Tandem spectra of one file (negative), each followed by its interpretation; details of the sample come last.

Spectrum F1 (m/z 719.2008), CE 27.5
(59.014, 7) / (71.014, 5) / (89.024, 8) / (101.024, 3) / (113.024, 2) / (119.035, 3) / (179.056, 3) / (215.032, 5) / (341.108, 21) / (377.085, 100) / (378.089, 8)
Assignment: Low-mass fragments fit 89.024 C3H5O3-, 59.014 C2H3O2-. Tentative formulas, best first: C25H39N2O22- (94% of fragment height).

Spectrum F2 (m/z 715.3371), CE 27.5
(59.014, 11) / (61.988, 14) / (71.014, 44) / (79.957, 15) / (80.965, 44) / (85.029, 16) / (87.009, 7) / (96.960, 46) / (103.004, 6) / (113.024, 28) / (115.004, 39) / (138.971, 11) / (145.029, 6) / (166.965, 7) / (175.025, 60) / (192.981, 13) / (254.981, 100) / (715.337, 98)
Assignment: Tentative formulas, best first: C35H55O13S- (96% of fragment height). Under C35H55O13S-: peaks explained: 254.981 C6H7O9S-, 175.025 C6H7O6-, 96.960 HO4S-, 71.014 C3H3O2-.

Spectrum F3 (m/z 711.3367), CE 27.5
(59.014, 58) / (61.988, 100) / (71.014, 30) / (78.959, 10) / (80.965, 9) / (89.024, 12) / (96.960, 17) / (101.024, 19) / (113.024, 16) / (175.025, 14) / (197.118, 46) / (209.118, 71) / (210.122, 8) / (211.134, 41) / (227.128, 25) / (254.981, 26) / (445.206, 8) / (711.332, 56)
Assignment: Low-mass fragments fit 113.024 C5H5O3-, 101.024 C4H5O3-, 89.024 C3H5O3-, 71.014 C3H3O2-, 59.014 C2H3O2-. Often a marker: 113.024 (hexuronic acid or hexose fragment); isomers are possible.

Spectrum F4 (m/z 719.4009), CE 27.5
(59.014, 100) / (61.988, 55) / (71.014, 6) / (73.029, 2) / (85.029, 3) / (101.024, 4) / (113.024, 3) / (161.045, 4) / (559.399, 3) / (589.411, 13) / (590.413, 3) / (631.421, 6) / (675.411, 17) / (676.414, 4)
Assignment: Losses from the precursor: CO2 to 675.411. Ion formula probably C39H59O12-.

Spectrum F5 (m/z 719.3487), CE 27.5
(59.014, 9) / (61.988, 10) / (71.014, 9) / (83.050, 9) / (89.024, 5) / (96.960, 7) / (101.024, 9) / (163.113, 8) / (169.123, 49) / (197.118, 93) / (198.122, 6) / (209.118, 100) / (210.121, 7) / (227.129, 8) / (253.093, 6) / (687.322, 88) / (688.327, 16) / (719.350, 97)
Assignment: Losses from the precursor: CH4O to 687.322. Assigned ions: 687.322 C33H51O15-, 209.118 C12H17O3-, 197.118 C11H17O3-. Ion formula probably C34H55O16-.

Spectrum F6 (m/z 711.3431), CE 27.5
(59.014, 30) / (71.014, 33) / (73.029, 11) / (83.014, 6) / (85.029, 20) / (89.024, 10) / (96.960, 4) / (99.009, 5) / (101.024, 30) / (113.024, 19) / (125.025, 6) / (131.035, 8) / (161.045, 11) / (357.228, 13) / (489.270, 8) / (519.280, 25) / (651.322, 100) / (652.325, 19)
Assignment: Losses from the precursor: C2H4O2 to 651.322. Low-mass fragments fit 113.024 C5H5O3-, 101.024 C4H5O3-, 85.029 C4H5O2-, 71.014 C3H3O2-, 59.014 C2H3O2-. Often a marker: 113.024 (hexuronic acid or hexose fragment); isomers are possible. Tentative formulas, best first: C36H55O12S- (94% of fragment height). The first would be C36H56O12S as [M-H]-.

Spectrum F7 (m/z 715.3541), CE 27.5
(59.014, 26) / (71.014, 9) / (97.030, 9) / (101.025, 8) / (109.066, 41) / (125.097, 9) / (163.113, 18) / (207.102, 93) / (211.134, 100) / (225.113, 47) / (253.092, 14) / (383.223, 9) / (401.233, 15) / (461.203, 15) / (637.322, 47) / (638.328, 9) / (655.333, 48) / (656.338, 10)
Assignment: Losses from the precursor: C2H4O2 to 655.333. Low-mass fragments fit 125.097 C8H13O-, 109.066 C7H9O-, 97.030 C5H5O2-, 71.014 C3H3O2-, 59.014 C2H3O2-.

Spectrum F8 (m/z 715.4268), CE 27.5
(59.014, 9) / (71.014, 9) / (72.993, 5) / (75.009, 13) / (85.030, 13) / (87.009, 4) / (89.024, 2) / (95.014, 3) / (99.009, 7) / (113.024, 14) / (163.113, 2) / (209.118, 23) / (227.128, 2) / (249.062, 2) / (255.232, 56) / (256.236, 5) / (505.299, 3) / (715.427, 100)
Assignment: Ion C37H63O13-, likely [M-H]- of C37H64O13; structure open.

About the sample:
Study organism: Camellia sinensis
Instrument: Q Exactive
Title: Reference metabolome of Camellia sinensis, several tissues, redundant spectra removed
